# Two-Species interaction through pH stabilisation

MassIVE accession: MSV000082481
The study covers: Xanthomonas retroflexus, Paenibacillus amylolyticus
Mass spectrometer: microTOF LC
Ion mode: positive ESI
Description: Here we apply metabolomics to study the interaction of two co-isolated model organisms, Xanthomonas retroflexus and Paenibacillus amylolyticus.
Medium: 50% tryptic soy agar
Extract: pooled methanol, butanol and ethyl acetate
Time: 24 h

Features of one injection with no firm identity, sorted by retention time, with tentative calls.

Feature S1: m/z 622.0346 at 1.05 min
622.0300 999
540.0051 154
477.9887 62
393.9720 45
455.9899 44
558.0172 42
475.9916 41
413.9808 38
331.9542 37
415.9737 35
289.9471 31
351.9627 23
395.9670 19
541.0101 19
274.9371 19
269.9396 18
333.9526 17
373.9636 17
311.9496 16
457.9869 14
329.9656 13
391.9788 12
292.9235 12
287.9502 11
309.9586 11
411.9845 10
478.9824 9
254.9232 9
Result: Reads as inorganic or metal-containing ion. This scan alone may not settle the call. Confidence 0.71.

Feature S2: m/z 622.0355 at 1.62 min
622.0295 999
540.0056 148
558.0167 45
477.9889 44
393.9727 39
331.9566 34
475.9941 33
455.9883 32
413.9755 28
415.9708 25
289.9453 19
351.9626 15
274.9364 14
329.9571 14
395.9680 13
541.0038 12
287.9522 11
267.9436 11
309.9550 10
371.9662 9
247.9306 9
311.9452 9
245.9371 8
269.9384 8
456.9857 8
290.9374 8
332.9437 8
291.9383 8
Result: Reads as inorganic or metal-containing ion. This scan alone may not settle the call. Confidence 0.70.

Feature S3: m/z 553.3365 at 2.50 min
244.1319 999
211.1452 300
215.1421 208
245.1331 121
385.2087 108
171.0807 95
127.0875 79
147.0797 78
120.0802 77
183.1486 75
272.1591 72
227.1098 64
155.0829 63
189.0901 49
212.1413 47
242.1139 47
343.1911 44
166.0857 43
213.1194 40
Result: C26H45N6O7+; most likely C26H44N6O7 as [M+H]+. No structure assigned. This scan alone may not settle the call. Confidence 0.85.
Candidates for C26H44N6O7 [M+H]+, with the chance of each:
  CC(C)CC(N)C(=O)N1CCCC1C(=O)NC(C(=O)N1CCCC1C(=O)NC(CCC(N)=O)C(=O)O)C(C)C 0.41
  CCC(C)C(N)C(=O)N1CCCC1C(=O)NC(C(=O)N1CCCC1C(=O)NC(CCC(N)=O)C(=O)O)C(C)C (in silico) 0.03
  not listed 0.56
Peak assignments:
  120.0802: C8H10N+
  127.0875: C6H11N2O+
  155.0829: C7H11N2O2+
  171.0807: C12H11O+
  211.1452: C11H19N2O2+
  212.1413: C10H18N3O2+
  242.1139: C10H16N3O4+
  385.2087: C17H29N4O6+
